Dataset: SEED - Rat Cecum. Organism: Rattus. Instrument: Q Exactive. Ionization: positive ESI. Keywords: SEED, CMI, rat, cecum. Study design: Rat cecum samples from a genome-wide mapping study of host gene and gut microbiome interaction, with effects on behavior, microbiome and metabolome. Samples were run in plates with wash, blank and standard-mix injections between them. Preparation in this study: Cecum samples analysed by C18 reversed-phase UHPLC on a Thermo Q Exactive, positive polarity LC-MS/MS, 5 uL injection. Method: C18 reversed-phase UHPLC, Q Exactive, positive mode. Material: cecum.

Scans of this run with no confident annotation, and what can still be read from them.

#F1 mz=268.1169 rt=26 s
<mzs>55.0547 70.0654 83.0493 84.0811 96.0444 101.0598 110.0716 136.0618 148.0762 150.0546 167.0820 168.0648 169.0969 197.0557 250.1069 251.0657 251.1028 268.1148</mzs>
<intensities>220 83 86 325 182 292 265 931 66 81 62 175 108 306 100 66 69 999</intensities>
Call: Losses from the precursor: H2O to 250.1069. Fragments with one fitting formula: 136.0618 C5H6N5+, 110.0716 C5H8N3+, 101.0598 C5H9O2+, 96.0444 C5H6NO+, 84.0811 C5H10N+, 83.0493 C5H7O+, 70.0654 C4H8N+, 55.0547 C4H7+. Commonly read as 136.0618 (protonated adenine), 110.0716 (histidine immonium), 84.0811 (lysine or pipecolate immonium), though other structures fit.

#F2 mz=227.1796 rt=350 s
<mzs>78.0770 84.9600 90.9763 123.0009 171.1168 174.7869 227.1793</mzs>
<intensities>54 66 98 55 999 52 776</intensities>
<annotation>"" "" "" "" "C13H15+ (C4H8 lost)" "" "C17H23+ (precursor)"</annotation>
Call: Composition C17H23+; not identified further. A better scan would help confirm this. Estimated probability 0.94.

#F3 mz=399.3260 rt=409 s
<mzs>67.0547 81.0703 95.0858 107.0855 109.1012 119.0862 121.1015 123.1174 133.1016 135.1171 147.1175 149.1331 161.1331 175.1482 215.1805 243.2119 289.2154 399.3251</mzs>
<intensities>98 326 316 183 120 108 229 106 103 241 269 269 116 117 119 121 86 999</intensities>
<annotation>"C5H7+" "C6H9+" "C7H11+" "C8H11+" "C8H13+" "C9H11+" "C9H13+" "C9H15+" "C10H13+" "C10H15+" "C11H15+" "C11H17+" "C12H17+" "C13H19+" "" "" "C19H29O2+" "C27H43O2+ (precursor)"</annotation>
Call: C27H43O2+; most likely C27H46O4 as [M+H-2H2O]+. No structure assigned. Likely class: Steroids and steroid derivatives. Estimated probability 0.71.
Candidates, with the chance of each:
- 20% 3beta,7beta-Dihydroxy-5beta-cholestan-26-oic acid, CC(CCCC(C)C1CCC2C3C(O)CC4CC(O)CCC4(C)C3CCC12C)C(=O)O as [M+H-2H2O]+
- 20% 3-hydroxy-5-cholestenoic acid, CC(CCCC(C)C1CCC2C3CC=C4CC(O)CCC4(C)C3CCC12C)C(=O)O as [M+H-H2O]+
- 60% other
